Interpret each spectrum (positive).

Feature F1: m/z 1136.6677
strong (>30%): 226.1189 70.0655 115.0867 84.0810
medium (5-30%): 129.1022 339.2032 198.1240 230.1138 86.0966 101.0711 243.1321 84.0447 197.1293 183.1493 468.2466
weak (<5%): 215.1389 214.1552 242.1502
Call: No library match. Formula: undetermined. Low-mass fragments fit 129.1022 C6H13N2O+, 115.0867 C5H11N2O+, 101.0711 C4H9N2O+, 86.0966 C5H12N+, 84.0810 C5H10N+, 84.0447 C4H6NO+, 70.0655 C4H8N+. Possible markers: 84.0810 (lysine or pipecolate immonium), 70.0655 (proline immonium). It comes off at 286 s.

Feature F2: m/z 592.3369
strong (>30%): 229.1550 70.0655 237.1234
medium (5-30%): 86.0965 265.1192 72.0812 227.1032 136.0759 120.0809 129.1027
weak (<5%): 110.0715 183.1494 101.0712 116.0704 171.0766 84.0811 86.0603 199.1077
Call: C29H46N5O8+; most likely C29H45N5O8 as [M+H]+. No structure assigned. A better scan would help confirm this. Confidence 0.81. It comes off at 283 s.
Peak assignments: 70.0655 C4H8N+ | 72.0812 C4H10N+ | 86.0965 C5H12N+ | 110.0715 C5H8N3+ | 120.0809 C8H10N+ | 129.1027 C6H13N2O+ | 136.0759 C8H10NO+ | 227.1032 C10H15N2O4+ | 229.1550 C11H21N2O3+ | 237.1234 C12H17N2O3+ | 265.1192 C13H17N2O4+

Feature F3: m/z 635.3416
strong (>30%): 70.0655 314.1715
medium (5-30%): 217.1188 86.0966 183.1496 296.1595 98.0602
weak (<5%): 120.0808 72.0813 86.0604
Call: Tentative composition C30H47N6O9+. Confidence 0.89. It comes off at 286 s.
Peak assignments: 70.0655 C4H8N+ | 86.0966 C5H12N+ | 98.0602 C5H8NO+ | 120.0808 C8H10N+ | 183.1496 C10H19N2O+ | 217.1188 C9H17N2O4+ | 314.1715 C14H24N3O5+

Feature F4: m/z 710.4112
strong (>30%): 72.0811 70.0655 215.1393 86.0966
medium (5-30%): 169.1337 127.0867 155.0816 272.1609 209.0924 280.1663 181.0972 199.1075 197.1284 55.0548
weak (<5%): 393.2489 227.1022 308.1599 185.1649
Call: [M+H]+ of C33H55N7O10; probably CC(C)CC(NC(=O)C(NC(=O)C1CCCN1C(=O)C(N)CCC(=O)O)C(C)C)C(=O)NCC(=O)N1CCCC1C(=O)NC(C(=O)O)C(C)C or a near isomer. Confidence 0.74. It comes off at 283 s.
Peak assignments: 55.0548 C4H7+ | 70.0655 C4H8N+ | 72.0811 C4H10N+ | 86.0966 C5H12N+ | 127.0867 C6H11N2O+ | 155.0816 C7H11N2O2+ | 169.1337 C9H17N2O+ | 181.0972 C9H13N2O2+ | 197.1284 C10H17N2O2+ | 199.1075 C9H15N2O3+ | 209.0924 C10H13N2O3+ | 215.1393 C10H19N2O3+ | 227.1022 C10H15N2O4+ | 272.1609 C12H22N3O4+ | 280.1663 C14H22N3O3+ | 308.1599 C15H22N3O4+
Ranked candidates for C33H55N7O10 [M+H]+: CC(C)CC(NC(=O)C(NC(=O)C1CCCN1C(=O)C(N)CCC(=O)O)C(C)C)C(=O)NCC(=O)N1CCCC1C(=O)NC(C(=O)O)C(C)C (0.74) | something else (0.26)

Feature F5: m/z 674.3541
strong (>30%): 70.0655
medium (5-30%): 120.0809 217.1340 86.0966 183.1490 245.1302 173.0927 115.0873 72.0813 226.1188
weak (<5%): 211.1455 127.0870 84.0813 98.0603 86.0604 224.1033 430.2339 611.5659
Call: [M+H]+ of C32H47N7O9; a weak lead is CC(C)C(NC(=O)C(CO)NC(=O)C(CCC(N)=O)NC(=O)C1CCCN1C(=O)C1CCCN1C(=O)C(N)Cc1ccccc1)C(=O)O or something close to it. Likely class: Polypeptides. Confidence 0.67. It comes off at 281 s.
Peak assignments: 70.0655 C4H8N+ | 72.0813 C4H10N+ | 84.0813 C5H10N+ | 86.0966 C5H12N+ | 115.0873 C5H11N2O+ | 120.0809 C8H10N+ | 127.0870 C6H11N2O+ | 173.0927 C7H13N2O3+ | 183.1490 C10H19N2O+ | 217.1340 C13H17N2O+ | 226.1188 C10H16N3O3+
Ranked candidates for C32H47N7O9 [M+H]+: CC(C)C(NC(=O)C(CO)NC(=O)C(CCC(N)=O)NC(=O)C1CCCN1C(=O)C1CCCN1C(=O)C(N)Cc1ccccc1)C(=O)O (0.67) | something else (0.33)

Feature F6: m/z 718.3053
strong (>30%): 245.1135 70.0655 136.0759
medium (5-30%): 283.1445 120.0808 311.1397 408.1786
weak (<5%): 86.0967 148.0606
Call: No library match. Formula: undetermined. Low-mass fragments fit 136.0759 C8H10NO+, 120.0808 C8H10N+, 70.0655 C4H8N+. Possible markers: 136.0759 (tyrosine immonium), 70.0655 (proline immonium). It comes off at 283 s.

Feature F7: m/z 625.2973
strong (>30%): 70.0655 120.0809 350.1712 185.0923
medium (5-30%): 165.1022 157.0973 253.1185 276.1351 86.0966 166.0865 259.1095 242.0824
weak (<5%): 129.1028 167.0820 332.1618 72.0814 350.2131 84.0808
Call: [M+H]+ of C31H40N6O8; a weak lead is NC(=O)CCC(NC(=O)C(N)Cc1ccccc1)C(=O)N1CCCC1C(=O)NC(CO)C(=O)NC(Cc1ccccc1)C(=O)O or something close to it. Likely class: Carboxylic acids and derivatives. Confidence 0.62. It comes off at 280 s.
Peak assignments: 70.0655 C4H8N+ | 86.0966 C5H12N+ | 120.0809 C8H10N+ | 129.1028 C6H13N2O+ | 157.0973 C7H13N2O2+ | 165.1022 C9H13N2O+ | 166.0865 C9H12NO2+ | 167.0820 C8H11N2O2+ | 185.0923 C8H13N2O3+ | 253.1185 C12H17N2O4+ | 276.1351 C14H18N3O3+ | 350.1712 C17H24N3O5+
Ranked candidates for C31H40N6O8 [M+H]+: NC(=O)CCC(NC(=O)C(N)Cc1ccccc1)C(=O)N1CCCC1C(=O)NC(CO)C(=O)NC(Cc1ccccc1)C(=O)O (0.62) | something else (0.38)

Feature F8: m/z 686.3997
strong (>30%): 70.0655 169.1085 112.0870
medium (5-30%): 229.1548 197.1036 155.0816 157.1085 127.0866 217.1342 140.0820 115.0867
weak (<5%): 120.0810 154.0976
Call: [M+H]+ of C33H51N9O7; a weak lead is CCC(C)C(NC(=O)C1CCCN1C(=O)C(Cc1ccccc1)NC(=O)C1CCCN1C(=O)CNC(=O)C(N)CCCNC(=N)N)C(=O)O or something close to it. Likely class: Polypeptides. Confidence 0.60. It comes off at 275 s.
Peak assignments: 70.0655 C4H8N+ | 112.0870 C5H10N3+ | 115.0867 C5H11N2O+ | 120.0810 C8H10N+ | 127.0866 C6H11N2O+ | 140.0820 C6H10N3O+ | 154.0976 C7H12N3O+ | 155.0816 C7H11N2O2+ | 157.1085 C6H13N4O+ | 169.1085 C7H13N4O+ | 197.1036 C8H13N4O2+ | 217.1342 C13H17N2O+ | 229.1548 C11H21N2O3+
Ranked candidates for C33H51N9O7 [M+H]+: CCC(C)C(NC(=O)C1CCCN1C(=O)C(Cc1ccccc1)NC(=O)C1CCCN1C(=O)CNC(=O)C(N)CCCNC(=N)N)C(=O)O (0.60) | something else (0.40)

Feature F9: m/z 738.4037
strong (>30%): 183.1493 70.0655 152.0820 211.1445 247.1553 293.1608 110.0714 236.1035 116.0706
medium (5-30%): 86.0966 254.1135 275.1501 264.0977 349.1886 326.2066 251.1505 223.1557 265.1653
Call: C34H56N7O11+; most likely C34H55N7O11 as [M+H]+. No structure assigned. Confidence 0.76. It comes off at 289 s.
Peak assignments: 70.0655 C4H8N+ | 86.0966 C5H12N+ | 110.0714 C5H8N3+ | 116.0706 C5H10NO2+ | 152.0820 C7H10N3O+ | 183.1493 C10H19N2O+ | 211.1445 C11H19N2O2+ | 223.1557 C11H19N4O+ | 236.1035 C11H14N3O3+ | 247.1553 C13H19N4O+ | 251.1505 C12H19N4O2+ | 254.1135 C11H16N3O4+ | 264.0977 C12H14N3O4+
Ranked candidates for C34H55N7O11 [M+H]+: CC(C)CC(NC(=O)C1CCCN1C(=O)C(CC(C)C)NC(=O)C(Cc1cnc[nH]1)NCC(=O)C(O)C(O)C(O)CO)C(=O)N1CCCC1C(=O)O (in silico) (0.13) | something else (0.87)

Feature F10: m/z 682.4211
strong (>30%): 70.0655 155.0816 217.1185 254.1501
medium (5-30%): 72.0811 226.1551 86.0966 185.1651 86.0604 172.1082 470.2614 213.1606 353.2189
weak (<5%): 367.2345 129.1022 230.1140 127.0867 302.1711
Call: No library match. Formula: undetermined. Low-mass fragments fit 172.1082 C7H14N3O2+, 155.0816 C7H11N2O2+, 86.0966 C5H12N+, 86.0604 C4H8NO+, 72.0811 C4H10N+, 70.0655 C4H8N+. Possible markers: 86.0966 (leucine or isoleucine immonium), 70.0655 (proline immonium). It comes off at 276 s.

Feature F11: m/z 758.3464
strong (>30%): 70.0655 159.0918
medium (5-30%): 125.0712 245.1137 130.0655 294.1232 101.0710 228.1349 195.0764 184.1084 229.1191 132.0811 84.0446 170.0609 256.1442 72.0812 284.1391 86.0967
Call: Tentative composition C34H48N9O11+. Confidence 0.75. It comes off at 290 s.
Peak assignments: 70.0655 C4H8N+ | 72.0812 C4H10N+ | 84.0446 C4H6NO+ | 86.0967 C5H12N+ | 101.0710 C4H9N2O+ | 125.0712 C6H9N2O+ | 130.0655 C9H8N+ | 132.0811 C9H10N+ | 159.0918 C10H11N2+ | 170.0609 C11H8NO+ | 184.1084 C8H14N3O2+ | 195.0764 C9H11N2O3+ | 228.1349 C10H18N3O3+ | 256.1442 C15H18N3O+ | 284.1391 C16H18N3O2+ | 294.1232 C17H16N3O2+

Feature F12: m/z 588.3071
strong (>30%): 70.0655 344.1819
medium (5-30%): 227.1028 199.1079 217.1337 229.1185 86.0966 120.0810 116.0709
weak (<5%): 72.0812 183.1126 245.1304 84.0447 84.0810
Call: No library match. Formula candidates: C34H42N3O6+ (95% of fragment height). Low-mass fragments fit 120.0810 C8H10N+, 116.0709 C5H10NO2+, 86.0966 C5H12N+, 70.0655 C4H8N+. Possible markers: 70.0655 (proline immonium). It comes off at 289 s.

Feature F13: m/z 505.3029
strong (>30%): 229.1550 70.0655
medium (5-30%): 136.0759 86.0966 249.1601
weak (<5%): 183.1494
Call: [M+H]+ of C26H40N4O6; a weak lead is CCC(C)C(NC(=O)C1CCCN1C(=O)C(NC(=O)C(N)Cc1ccc(O)cc1)C(C)CC)C(=O)O or something close to it. Confidence 0.53. It comes off at 287 s.
Peak assignments: 70.0655 C4H8N+ | 86.0966 C5H12N+ | 136.0759 C8H10NO+ | 229.1550 C11H21N2O3+ | 249.1601 C14H21N2O2+

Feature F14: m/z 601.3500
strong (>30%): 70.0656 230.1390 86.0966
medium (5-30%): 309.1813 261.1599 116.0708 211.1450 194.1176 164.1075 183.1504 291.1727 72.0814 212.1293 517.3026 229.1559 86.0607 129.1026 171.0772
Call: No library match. Formula: undetermined. Low-mass fragments fit 164.1075 C10H14NO+, 129.1026 C6H13N2O+, 116.0708 C5H10NO2+, 86.0966 C5H12N+, 86.0607 C4H8NO+, 72.0814 C4H10N+, 70.0656 C4H8N+. Possible markers: 86.0966 (leucine or isoleucine immonium), 70.0656 (proline immonium). It comes off at 278 s.

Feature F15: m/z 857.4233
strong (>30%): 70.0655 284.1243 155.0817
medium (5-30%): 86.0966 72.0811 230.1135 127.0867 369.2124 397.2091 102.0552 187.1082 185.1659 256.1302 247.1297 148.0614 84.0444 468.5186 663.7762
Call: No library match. Formula: undetermined. Low-mass fragments fit 155.0817 C7H11N2O2+, 127.0867 C6H11N2O+, 102.0552 C4H8NO2+, 86.0966 C5H12N+, 84.0444 C4H6NO+, 72.0811 C4H10N+, 70.0655 C4H8N+. Possible markers: 86.0966 (leucine or isoleucine immonium), 70.0655 (proline immonium). It comes off at 285 s.

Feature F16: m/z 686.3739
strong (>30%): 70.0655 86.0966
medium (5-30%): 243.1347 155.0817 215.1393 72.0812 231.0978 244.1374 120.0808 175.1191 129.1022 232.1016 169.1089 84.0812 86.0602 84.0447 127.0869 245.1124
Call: Tentative composition C30H52N7O11+. Another ion of the same compound would help confirm this. Confidence 0.79. It comes off at 283 s.
Peak assignments: 70.0655 C4H8N+ | 72.0812 C4H10N+ | 84.0447 C4H6NO+ | 84.0812 C5H10N+ | 86.0602 C4H8NO+ | 86.0966 C5H12N+ | 120.0808 C8H10N+ | 127.0869 C6H11N2O+ | 129.1022 C6H13N2O+ | 155.0817 C7H11N2O2+ | 169.1089 C7H13N4O+ | 175.1191 C6H15N4O2+ | 215.1393 C10H19N2O3+ | 231.0978 C9H15N2O5+

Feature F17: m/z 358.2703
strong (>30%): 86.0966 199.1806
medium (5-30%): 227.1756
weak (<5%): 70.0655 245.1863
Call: C18H36N3O4+; most likely C18H35N3O4 as [M+H]+. No structure assigned. Confidence 0.99. It comes off at 282 s.
Peak assignments: 70.0655 C4H8N+ | 86.0966 C5H12N+ | 199.1806 C11H23N2O+ (C7H13NO3 lost) | 227.1756 C12H23N2O2+ (C6H13NO2 lost)
Ranked candidates for C18H35N3O4 [M+H]+: Leu-leu-leu, CC(C)CC(N)C(=O)NC(CC(C)C)C(=O)NC(CC(C)C)C(=O)O (0.15) | Ile-Ile-Ile, CCC(C)C(N)C(=O)NC(C(=O)NC(C(=O)O)C(C)CC)C(C)CC (0.04) | something else (0.81)

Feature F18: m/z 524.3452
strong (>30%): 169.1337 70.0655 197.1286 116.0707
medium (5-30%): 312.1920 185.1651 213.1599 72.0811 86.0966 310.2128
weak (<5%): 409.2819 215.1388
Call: [M+H]+ of C26H45N5O6; a weak lead is CC(C)CC(NC(=O)C(N)C(C)C)C(=O)N1CCCC1C(=O)NC(C(=O)N1CCCC1C(=O)O)C(C)C or something close to it. Likely class: Polypeptides. Confidence 0.61. It comes off at 279 s.
Peak assignments: 70.0655 C4H8N+ | 72.0811 C4H10N+ | 86.0966 C5H12N+ | 116.0707 C5H10NO2+ | 169.1337 C9H17N2O+ | 185.1651 C10H21N2O+ | 197.1286 C10H17N2O2+ | 213.1599 C11H21N2O2+ | 310.2128 C16H28N3O3+ | 312.1920 C15H26N3O4+ | 409.2819 C21H37N4O4+ (C5H9NO2 lost)
Ranked candidates for C26H45N5O6 [M+H]+: CC(C)CC(NC(=O)C(N)C(C)C)C(=O)N1CCCC1C(=O)NC(C(=O)N1CCCC1C(=O)O)C(C)C (0.61) | CCC(C)C(NC(=O)C(N)C(C)C)C(=O)N1CCCC1C(=O)NC(C(=O)N1CCCC1C(=O)O)C(C)C (in silico) (0.03) | something else (0.36)

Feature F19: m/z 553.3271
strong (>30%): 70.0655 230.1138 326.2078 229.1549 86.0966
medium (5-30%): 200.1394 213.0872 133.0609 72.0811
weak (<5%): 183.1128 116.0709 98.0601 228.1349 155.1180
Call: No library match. Formula: undetermined. Low-mass fragments fit 86.0966 C5H12N+, 72.0811 C4H10N+, 70.0655 C4H8N+. Possible markers: 86.0966 (leucine or isoleucine immonium), 70.0655 (proline immonium). It comes off at 284 s.

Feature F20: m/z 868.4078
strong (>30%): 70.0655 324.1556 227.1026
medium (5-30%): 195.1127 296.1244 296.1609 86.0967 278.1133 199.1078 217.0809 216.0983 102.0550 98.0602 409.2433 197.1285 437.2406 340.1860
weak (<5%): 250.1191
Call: C37H58N9O15+; most likely C37H57N9O15 as [M+H]+. No structure assigned. Likely class: Polypeptides. Confidence 0.87. It comes off at 273 s.
Peak assignments: 70.0655 C4H8N+ | 86.0967 C5H12N+ | 98.0602 C5H8NO+ | 102.0550 C4H8NO2+ | 195.1127 C10H15N2O2+ | 197.1285 C10H17N2O2+ | 199.1078 C9H15N2O3+ | 216.0983 C8H14N3O4+ | 217.0809 C6H11N5O4+• | 227.1026 C10H15N2O4+ | 250.1191 C12H16N3O3+ | 278.1133 C13H16N3O4+ | 296.1244 C13H18N3O5+ | 296.1609 C14H22N3O4+ | 324.1556 C15H22N3O5+ | 340.1860 C16H26N3O5+

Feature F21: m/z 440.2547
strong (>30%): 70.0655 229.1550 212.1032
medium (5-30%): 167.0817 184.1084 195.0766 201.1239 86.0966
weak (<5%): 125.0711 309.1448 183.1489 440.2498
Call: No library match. Formula candidates: C25H34N3O4+ (94% of fragment height). Top candidate: [M+H]+ of C25H33N3O4. Assuming C25H34N3O4+: assigned ions: 229.1550 C11H21N2O3+, 212.1032 C9H14N3O3+, 201.1239 C9H17N2O3+, 195.0766 C9H11N2O3+, 184.1084 C8H14N3O2+, 167.0817 C8H11N2O2+, 125.0711 C6H9N2O+, 86.0966 C5H12N+, 70.0655 C4H8N+. It comes off at 292 s.

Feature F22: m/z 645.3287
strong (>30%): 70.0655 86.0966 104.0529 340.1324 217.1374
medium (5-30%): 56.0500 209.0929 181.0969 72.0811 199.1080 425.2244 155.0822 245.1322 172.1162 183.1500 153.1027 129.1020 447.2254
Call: Tentative composition C28H49N6O9S+. Confidence 0.59. It comes off at 282 s.
Peak assignments: 56.0500 C3H6N+ | 70.0655 C4H8N+ | 72.0811 C4H10N+ | 86.0966 C5H12N+ | 104.0529 C4H10NS+ | 129.1020 C6H13N2O+ | 153.1027 C8H13N2O+ | 155.0822 C7H11N2O2+ | 172.1162 C9H18NS+ | 181.0969 C9H13N2O2+ | 183.1500 C10H19N2O+ | 199.1080 C9H15N2O3+ | 209.0929 C10H13N2O3+ | 217.1374 C10H21N2OS+
Ranked candidates for C28H48N6O9S [M+H]+: CCC(C)C(NC(=O)C(CCSC)NC(=O)C1CCCN1C(=O)C(N)CCC(=O)O)C(=O)NCC(=O)NC(C(=O)O)C(C)C (0.19) | something else (0.81)

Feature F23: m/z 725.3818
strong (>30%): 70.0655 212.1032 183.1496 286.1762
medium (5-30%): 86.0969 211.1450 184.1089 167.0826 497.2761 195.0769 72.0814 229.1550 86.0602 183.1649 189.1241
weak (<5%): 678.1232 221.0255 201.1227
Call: Tentative composition C32H53N8O11+. Confidence 0.79. It comes off at 281 s.
Peak assignments: 70.0655 C4H8N+ | 72.0814 C4H10N+ | 86.0602 C4H8NO+ | 86.0969 C5H12N+ | 183.1496 C10H19N2O+ | 184.1089 C8H14N3O2+ | 189.1241 C8H17N2O3+ | 195.0769 C9H11N2O3+ | 201.1227 C9H17N2O3+ | 211.1450 C11H19N2O2+ | 212.1032 C9H14N3O3+ | 221.0255 C2H9N2O10+ | 229.1550 C11H21N2O3+ | 286.1762 C13H24N3O4+

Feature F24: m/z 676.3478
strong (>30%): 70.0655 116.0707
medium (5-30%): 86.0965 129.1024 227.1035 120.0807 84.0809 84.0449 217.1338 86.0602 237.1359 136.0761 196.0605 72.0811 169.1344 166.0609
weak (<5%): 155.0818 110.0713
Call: Tentative composition C32H48N7O9+. What was isolated is the M+2 isotope of that ion. Confidence 0.56. It comes off at 288 s.

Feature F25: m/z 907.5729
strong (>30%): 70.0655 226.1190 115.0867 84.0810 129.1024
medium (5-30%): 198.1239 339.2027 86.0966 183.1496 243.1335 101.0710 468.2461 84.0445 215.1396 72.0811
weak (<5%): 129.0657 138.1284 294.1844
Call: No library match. Formula: undetermined. Low-mass fragments fit 129.1024 C6H13N2O+, 115.0867 C5H11N2O+, 101.0710 C4H9N2O+, 86.0966 C5H12N+, 84.0810 C5H10N+, 84.0445 C4H6NO+, 72.0811 C4H10N+, 70.0655 C4H8N+. Possible markers: 84.0810 (lysine or pipecolate immonium), 70.0655 (proline immonium). It comes off at 288 s.

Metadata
Acquired on: Q Exactive
Preparation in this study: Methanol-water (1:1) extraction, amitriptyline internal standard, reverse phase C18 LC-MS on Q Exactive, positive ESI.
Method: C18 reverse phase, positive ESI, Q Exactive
Treatment: none (BHI only)
Run type: medium control
Extract: methanol-water (1:1)
Setting: anaerobic
Medium: diluted BHI
Time: 12 h
Data set: Bacteroides thetaiotaomicron
MassIVE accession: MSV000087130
